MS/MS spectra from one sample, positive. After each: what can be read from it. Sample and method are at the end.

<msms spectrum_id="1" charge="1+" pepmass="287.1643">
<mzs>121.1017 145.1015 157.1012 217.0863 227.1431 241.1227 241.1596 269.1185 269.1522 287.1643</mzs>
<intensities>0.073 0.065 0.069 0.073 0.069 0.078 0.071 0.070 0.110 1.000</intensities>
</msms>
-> Ion formula C18H23O3+; adduct and structure open. Observed at 7.9 min.
Fragment ions: 157.1012 C12H13+; 217.0863 C13H13O3+ loss of C5H10; 227.1431 C16H19O+ loss of C2H4O2; 241.1227 C16H17O2+ loss of C2H6O; 241.1596 C17H21O+ loss of CH2O2; 287.1643 precursor

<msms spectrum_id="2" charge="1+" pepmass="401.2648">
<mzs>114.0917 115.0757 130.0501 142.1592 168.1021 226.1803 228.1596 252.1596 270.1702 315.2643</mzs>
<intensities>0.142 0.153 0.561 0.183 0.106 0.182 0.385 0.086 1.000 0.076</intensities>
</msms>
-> Ion C20H37N2O6+, likely [M+H]+ of C20H36N2O6; structure open. Observed at 8.0 min.
Fragment ions: 114.0917 C6H12NO+; 115.0757 C6H11O2+; 130.0501 C5H8NO3+; 142.1592 C9H20N+; 168.1021 C9H14NO2+; 226.1803 C13H24NO2+; 228.1596 C12H22NO3+; 252.1596 C14H22NO3+; 270.1702 C14H24NO4+

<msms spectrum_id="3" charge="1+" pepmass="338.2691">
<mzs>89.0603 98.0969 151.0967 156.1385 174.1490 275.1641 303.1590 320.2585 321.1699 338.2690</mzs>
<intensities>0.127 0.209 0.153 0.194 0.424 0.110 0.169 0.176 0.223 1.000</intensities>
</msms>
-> Ion C20H36NO3+, likely [M+H]+ of C20H35NO3; structure open. Observed at 8.0 min.
Fragment ions: 98.0969 C6H12N+; 156.1385 C9H18NO+; 174.1490 C9H20NO2+; 320.2585 C20H34NO2+ loss of H2O; 338.2690 precursor

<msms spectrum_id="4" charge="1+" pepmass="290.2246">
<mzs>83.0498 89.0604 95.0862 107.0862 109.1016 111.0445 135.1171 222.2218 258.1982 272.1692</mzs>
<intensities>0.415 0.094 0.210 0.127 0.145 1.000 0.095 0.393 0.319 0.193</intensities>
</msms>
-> Mass differences fit CH4O to 258.1982. Fragments with one fitting formula: 135.1171 C10H15+, 109.1016 C8H13+, 107.0862 C8H11+, 95.0862 C7H11+, 89.0604 C4H9O2+, 83.0498 C5H7O+. Observed at 8.0 min.

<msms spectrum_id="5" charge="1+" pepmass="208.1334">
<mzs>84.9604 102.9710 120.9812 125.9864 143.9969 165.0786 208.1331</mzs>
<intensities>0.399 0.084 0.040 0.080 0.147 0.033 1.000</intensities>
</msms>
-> Tentative composition C12H18NO2+. The call may need more than this one scan. Observed at 8.2 min.

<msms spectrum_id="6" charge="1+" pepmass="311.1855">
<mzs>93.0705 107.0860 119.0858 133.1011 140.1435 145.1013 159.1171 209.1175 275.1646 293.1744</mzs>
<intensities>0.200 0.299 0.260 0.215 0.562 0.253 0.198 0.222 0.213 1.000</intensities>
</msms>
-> Ion C17H27O5+, likely [M+H]+ of C17H26O5; structure open. Observed at 8.3 min.
Ranked candidates for C17H26O5 [M+H]+: 0.15 CC(=O)C1OC2OC3(C)CCC4C(C)CCC(C1C)C24OO3; 0.05 CC1CCC2(C)C(C)C(=O)OC3OC4(C)CCC1(C)C32OO4; 0.05 CC1CCC2C3CCCOC3OC3OC4(C)CCC1C32OO4; 0.05 CC1C(=O)OC2(C)OC3(C)CCC4(C)C(C)CCC1C24OO3; 0.04 CC(C)CC12CCC3C(C)CCC4CC(=O)OC(O1)C43OO2; 0.66 none of these
Fragment ions: 93.0705 C7H9+; 107.0860 C8H11+; 119.0858 C9H11+; 159.1171 C12H15+; 209.1175 C12H17O3+; 275.1646 C17H23O3+ loss of 2 H2O

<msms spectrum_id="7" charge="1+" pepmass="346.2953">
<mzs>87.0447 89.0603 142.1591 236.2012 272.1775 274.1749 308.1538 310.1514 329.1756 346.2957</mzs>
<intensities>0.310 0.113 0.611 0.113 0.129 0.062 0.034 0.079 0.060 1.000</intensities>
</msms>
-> Ion C19H40NO4+, likely [M+H]+ of C19H39NO4; structure open. This scan alone may not settle the call. Observed at 8.3 min.
Fragment ions: 87.0447 C4H7O2+; 142.1591 C9H20N+; 346.2957 precursor

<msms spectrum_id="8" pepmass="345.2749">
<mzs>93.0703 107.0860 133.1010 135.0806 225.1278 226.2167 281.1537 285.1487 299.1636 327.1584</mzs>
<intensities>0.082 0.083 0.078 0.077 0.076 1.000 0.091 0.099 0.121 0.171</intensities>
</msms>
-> [M+H]+ of C18H36N2O4; a weak lead is CCCCCCCCCCCC(=O)NCCN(CCO)CC(=O)O or something close to it. Observed at 8.4 min.
Ranked candidates for C18H36N2O4 [M+H]+: 0.35 CCCCCCCCCCCC(=O)NCCN(CCO)CC(=O)O; 0.65 none of these
Fragment ions: 93.0703 C7H9+; 107.0860 C8H11+; 135.0806 C9H11O+; 226.2167 C14H28NO+

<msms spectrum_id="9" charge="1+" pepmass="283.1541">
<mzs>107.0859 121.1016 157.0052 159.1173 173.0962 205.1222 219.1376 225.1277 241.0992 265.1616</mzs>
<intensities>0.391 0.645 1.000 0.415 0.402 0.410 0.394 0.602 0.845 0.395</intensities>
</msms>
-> Ion C15H23O5+, likely [M+H]+ of C15H22O5; structure open. Observed at 8.4 min.
Ranked candidates for C15H22O5 [M+H]+: 0.10 artemisinin, CC1CCC2C(C)C(=O)OC3OC4(C)CCC1C32OO4; 0.06 CC1CCC2CC(=O)OC3(C)OC4(C)CCC1C23OO4; 0.03 CC1CCC2C(C)C(=O)OC2C(C)(C=O)C1CC(=O)O; 0.81 none of these
Fragment ions: 107.0859 C8H11+; 159.1173 C12H15+; 173.0962 C12H13O+; 205.1222 C13H17O2+ loss of C2H6O3

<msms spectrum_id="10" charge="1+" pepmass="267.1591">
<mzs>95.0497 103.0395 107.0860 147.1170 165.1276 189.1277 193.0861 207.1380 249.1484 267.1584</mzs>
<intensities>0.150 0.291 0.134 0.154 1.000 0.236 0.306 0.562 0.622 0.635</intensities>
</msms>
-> Mass differences fit H2O to 249.1484, C2H4O2 to 207.1380. Fragments with one fitting formula: 165.1276 C11H17O+, 147.1170 C11H15+, 107.0860 C8H11+, 103.0395 C4H7O3+, 95.0497 C6H7O+. Observed at 8.5 min.

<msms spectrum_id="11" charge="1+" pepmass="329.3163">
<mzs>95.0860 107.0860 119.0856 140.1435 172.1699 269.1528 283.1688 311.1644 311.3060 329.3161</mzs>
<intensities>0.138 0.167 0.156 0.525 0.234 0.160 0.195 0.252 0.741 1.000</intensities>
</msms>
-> Ion C19H41N2O2+, likely [M+H]+ of C19H40N2O2; structure open. Observed at 8.5 min.
Fragment ions: 95.0860 C7H11+; 107.0860 C8H11+; 119.0856 C9H11+; 140.1435 C9H18N+; 172.1699 C10H22NO+; 311.3060 C19H39N2O+ loss of H2O; 329.3161 precursor

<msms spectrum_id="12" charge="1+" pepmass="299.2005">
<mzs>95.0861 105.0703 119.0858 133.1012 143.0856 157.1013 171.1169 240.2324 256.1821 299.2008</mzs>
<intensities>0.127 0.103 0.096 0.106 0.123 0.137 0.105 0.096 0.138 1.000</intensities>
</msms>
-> Ion formula C20H27O2+; adduct and structure open. Observed at 8.6 min.
Fragment ions: 95.0861 C7H11+; 105.0703 C8H9+; 119.0858 C9H11+; 143.0856 C11H11+; 157.1013 C12H13+; 171.1169 C13H15+; 299.2008 precursor

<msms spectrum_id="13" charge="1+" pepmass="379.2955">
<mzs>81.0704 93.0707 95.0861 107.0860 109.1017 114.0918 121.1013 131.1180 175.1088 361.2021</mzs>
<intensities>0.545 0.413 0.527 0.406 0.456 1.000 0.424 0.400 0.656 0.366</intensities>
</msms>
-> Ion C22H39N2O3+, likely [M+H]+ of C22H38N2O3; structure open. Observed at 8.6 min.
Fragment ions: 81.0704 C6H9+; 93.0707 C7H9+; 95.0861 C7H11+; 107.0860 C8H11+; 109.1017 C8H13+; 114.0918 C6H12NO+; 131.1180 C6H15N2O+; 175.1088 C7H15N2O3+

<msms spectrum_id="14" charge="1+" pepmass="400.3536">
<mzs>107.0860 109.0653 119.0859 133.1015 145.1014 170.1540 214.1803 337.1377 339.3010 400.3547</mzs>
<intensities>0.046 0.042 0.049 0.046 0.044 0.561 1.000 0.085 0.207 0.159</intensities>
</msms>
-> Ion C22H46N3O3+, likely [M+H]+ of C22H45N3O3; structure open. Observed at 8.6 min.
Ranked candidates for C22H45N3O3 [M+H]+: 0.25 CCCCCCCC(=O)NCCN(CCO)CCNC(=O)CCCCCCC; 0.75 none of these
Fragment ions: 107.0860 C8H11+; 109.0653 C7H9O+; 119.0859 C9H11+; 170.1540 C10H20NO+; 214.1803 C12H24NO2+; 339.3010 C20H39N2O2+ loss of C2H7NO; 400.3547 precursor

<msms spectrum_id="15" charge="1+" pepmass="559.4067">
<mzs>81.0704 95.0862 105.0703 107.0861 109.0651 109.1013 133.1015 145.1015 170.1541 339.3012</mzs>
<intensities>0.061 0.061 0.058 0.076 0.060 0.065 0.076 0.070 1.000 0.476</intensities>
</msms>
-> Formula candidates: C28H55N4O7+ (score 0.28, explains 96%). Fragments with one fitting formula: 109.1013 C8H13+, 109.0651 C7H9O+, 107.0861 C8H11+, 105.0703 C8H9+, 95.0862 C7H11+, 81.0704 C6H9+. Observed at 8.7 min.

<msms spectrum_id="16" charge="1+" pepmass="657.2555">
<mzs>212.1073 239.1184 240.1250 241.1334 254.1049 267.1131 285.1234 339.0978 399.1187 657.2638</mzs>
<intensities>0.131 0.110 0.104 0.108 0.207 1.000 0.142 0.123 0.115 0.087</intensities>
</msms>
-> Tentative composition C35H37N4O9+. Likely class: Tetrapyrroles and derivatives. Observed at 8.8 min.
Fragment ions: 212.1073 C14H14NO+; 239.1184 C15H15N2O+; 254.1049 C15H14N2O2+•; 267.1131 C16H15N2O2+; 285.1234 C16H17N2O3+; 339.0978 C18H15N2O5+; 657.2638 precursor

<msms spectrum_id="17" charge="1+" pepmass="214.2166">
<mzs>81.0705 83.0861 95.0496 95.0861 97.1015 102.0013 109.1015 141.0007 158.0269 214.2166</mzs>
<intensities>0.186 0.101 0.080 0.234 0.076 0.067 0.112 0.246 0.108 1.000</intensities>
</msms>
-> Ion C13H28NO+, likely [M+H]+ of C13H27NO; structure open. Observed at 8.8 min.
Fragment ions: 81.0705 C6H9+; 83.0861 C6H11+; 95.0861 C7H11+; 97.1015 C7H13+; 109.1015 C8H13+; 214.2166 precursor

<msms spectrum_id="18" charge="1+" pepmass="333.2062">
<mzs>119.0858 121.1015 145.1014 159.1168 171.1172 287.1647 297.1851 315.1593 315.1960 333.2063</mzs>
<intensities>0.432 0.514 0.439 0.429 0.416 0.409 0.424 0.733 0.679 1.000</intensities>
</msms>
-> Ion formula C20H29O4+; adduct and structure open. Observed at 8.8 min.
Fragment ions: 119.0858 C9H11+; 159.1168 C12H15+; 171.1172 C13H15+; 287.1647 C18H23O3+ loss of C2H6O; 297.1851 C20H25O2+ loss of 2 H2O; 315.1960 C20H27O3+ loss of H2O; 333.2063 precursor

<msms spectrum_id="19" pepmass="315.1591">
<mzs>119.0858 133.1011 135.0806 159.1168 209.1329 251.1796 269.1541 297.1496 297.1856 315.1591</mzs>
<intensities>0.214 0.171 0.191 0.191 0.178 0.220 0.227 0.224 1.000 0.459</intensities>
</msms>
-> Ion formula C19H23O4+; adduct and structure open. Observed at 9.1 min.
Fragment ions: 119.0858 C9H11+; 135.0806 C9H11O+; 159.1168 C12H15+; 209.1329 C16H17+; 269.1541 C18H21O2+ loss of CH2O2; 297.1496 C19H21O3+ loss of H2O; 315.1591 precursor

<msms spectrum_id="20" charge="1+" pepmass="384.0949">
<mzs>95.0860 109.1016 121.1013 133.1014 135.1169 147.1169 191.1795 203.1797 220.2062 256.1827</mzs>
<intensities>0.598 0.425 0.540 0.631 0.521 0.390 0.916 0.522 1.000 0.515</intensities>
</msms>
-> Fragments with one fitting formula: 147.1169 C11H15+, 135.1169 C10H15+, 109.1016 C8H13+, 95.0860 C7H11+. Observed at 9.1 min.

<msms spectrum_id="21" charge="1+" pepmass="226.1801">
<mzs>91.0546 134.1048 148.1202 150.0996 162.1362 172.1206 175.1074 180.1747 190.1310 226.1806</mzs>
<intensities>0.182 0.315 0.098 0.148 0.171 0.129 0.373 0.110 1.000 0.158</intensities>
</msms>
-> Ion formula C13H24NO2+; adduct and structure open. This scan alone may not settle the call. Much of the strong signal is not assigned to this ion. Observed at 9.1 min.

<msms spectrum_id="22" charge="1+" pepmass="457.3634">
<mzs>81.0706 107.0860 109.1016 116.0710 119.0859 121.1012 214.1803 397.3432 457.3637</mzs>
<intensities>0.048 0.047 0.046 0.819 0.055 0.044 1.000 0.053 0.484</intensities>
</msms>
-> Ion C25H49N2O5+, likely [M+H]+ of C25H48N2O5; structure open. Observed at 9.3 min.
Fragment ions: 81.0706 C6H9+; 107.0860 C8H11+; 109.1016 C8H13+; 116.0710 C5H10NO2+; 119.0859 C9H11+; 214.1803 C12H24NO2+; 397.3432 C23H45N2O3+ loss of C2H4O2; 457.3637 precursor

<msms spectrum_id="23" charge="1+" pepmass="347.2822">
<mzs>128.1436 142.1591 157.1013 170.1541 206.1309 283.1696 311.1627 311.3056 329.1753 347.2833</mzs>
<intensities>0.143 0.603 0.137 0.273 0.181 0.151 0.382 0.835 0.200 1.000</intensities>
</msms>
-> Mass differences fit HCl to 311.3056. Fragments with one fitting formula: 142.1591 C9H20N+, 128.1436 C8H18N+. Observed at 9.3 min.

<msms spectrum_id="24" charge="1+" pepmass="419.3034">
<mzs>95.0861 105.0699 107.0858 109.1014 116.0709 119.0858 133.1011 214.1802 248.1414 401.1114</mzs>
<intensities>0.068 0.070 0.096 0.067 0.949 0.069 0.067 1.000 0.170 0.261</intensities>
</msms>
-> Fragments with one fitting formula: 119.0858 C9H11+, 116.0709 C5H10NO2+, 109.1014 C8H13+, 107.0858 C8H11+, 105.0699 C8H9+, 95.0861 C7H11+. Observed at 9.3 min.

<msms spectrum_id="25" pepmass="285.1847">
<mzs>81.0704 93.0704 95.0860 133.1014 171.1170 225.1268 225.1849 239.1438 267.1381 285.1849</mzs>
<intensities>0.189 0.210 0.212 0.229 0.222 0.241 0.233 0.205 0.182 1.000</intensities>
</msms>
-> Ion formula C19H25O2+; adduct and structure open. Observed at 9.4 min.
Fragment ions: 81.0704 C6H9+; 93.0704 C7H9+; 95.0860 C7H11+; 171.1170 C13H15+; 239.1438 C17H19O+ loss of C2H6O; 285.1849 precursor

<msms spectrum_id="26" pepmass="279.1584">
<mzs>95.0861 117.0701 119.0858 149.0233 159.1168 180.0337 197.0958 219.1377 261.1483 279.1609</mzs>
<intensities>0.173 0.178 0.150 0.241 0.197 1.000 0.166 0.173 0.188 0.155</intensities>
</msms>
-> Tentative composition C16H23O4+. Observed at 9.4 min.
Fragment ions: 95.0861 C7H11+; 117.0701 C9H9+; 119.0858 C9H11+; 149.0233 C8H5O3+; 159.1168 C12H15+; 279.1609 precursor

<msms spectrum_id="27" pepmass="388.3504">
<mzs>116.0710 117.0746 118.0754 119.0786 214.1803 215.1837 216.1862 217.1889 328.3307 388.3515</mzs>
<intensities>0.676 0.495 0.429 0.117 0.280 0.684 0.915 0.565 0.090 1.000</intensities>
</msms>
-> Fragments with one fitting formula: 116.0710 C5H10NO2+. Observed at 9.4 min.

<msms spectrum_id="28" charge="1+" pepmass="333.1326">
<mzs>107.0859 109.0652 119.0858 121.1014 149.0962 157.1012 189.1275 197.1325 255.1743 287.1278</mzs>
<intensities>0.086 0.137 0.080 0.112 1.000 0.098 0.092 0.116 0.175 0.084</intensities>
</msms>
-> Ion C18H21O6+, likely [M+H]+ of C18H20O6; structure open. Observed at 9.5 min.
Fragment ions: 107.0859 C8H11+; 109.0652 C7H9O+; 119.0858 C9H11+; 149.0962 C10H13O+; 157.1012 C12H13+; 189.1275 C13H17O+; 197.1325 C15H17+

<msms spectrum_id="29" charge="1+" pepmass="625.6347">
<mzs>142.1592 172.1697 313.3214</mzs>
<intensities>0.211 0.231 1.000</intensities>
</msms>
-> Tentative composition C38H81N4O2+. Observed at 9.5 min.
Fragment ions: 142.1592 C9H20N+; 172.1697 C10H22NO+; 313.3214 C19H41N2O+

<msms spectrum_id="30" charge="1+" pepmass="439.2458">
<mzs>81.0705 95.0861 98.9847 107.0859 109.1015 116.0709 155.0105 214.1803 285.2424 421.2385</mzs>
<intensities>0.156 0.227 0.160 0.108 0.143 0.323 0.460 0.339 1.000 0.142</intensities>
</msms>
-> Tentative composition C20H40O8P+. Observed at 9.7 min.

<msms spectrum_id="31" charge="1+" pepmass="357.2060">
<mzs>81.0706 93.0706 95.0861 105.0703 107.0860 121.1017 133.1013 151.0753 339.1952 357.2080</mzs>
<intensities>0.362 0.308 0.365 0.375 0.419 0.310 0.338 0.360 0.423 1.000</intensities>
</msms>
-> Ion formula C22H29O4+; adduct and structure open. This scan alone may not settle the call. Observed at 9.7 min.
Fragment ions: 81.0706 C6H9+; 93.0706 C7H9+; 95.0861 C7H11+; 105.0703 C8H9+; 107.0860 C8H11+; 151.0753 C9H11O2+; 357.2080 precursor

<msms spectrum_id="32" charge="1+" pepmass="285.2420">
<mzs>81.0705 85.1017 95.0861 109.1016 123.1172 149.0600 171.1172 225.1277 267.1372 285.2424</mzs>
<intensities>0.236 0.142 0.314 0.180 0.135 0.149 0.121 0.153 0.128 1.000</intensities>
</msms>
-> A weak lead: MG 14:0, C17H34O4, [M+H-H2O]+. This scan alone may not settle the call. Observed at 9.7 min.
Fragment ions: 81.0705 C6H9+; 85.1017 C6H13+; 95.0861 C7H11+; 109.1016 C8H13+; 123.1172 C9H15+; 285.2424 precursor

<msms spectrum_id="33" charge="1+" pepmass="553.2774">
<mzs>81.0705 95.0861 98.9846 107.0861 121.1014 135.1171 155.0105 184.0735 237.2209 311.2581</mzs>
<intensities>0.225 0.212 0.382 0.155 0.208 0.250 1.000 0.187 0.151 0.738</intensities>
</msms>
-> Fragments with one fitting formula: 135.1171 C10H15+, 107.0861 C8H11+, 95.0861 C7H11+, 81.0705 C6H9+. Observed at 9.7 min.

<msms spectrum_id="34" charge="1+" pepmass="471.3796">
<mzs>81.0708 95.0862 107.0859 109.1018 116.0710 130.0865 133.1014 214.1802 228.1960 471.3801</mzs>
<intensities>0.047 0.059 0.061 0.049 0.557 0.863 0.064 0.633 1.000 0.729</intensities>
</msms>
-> Ion C26H51N2O5+, likely [M+H]+ of C26H50N2O5; structure open. Observed at 9.7 min.
Fragment ions: 81.0708 C6H9+; 95.0862 C7H11+; 107.0859 C8H11+; 109.1018 C8H13+; 116.0710 C5H10NO2+; 130.0865 C6H12NO2+; 214.1802 C12H24NO2+; 228.1960 C13H26NO2+; 471.3801 precursor

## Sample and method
Source given for the study: environmental samples
Instrument: Q Exactive
Preparation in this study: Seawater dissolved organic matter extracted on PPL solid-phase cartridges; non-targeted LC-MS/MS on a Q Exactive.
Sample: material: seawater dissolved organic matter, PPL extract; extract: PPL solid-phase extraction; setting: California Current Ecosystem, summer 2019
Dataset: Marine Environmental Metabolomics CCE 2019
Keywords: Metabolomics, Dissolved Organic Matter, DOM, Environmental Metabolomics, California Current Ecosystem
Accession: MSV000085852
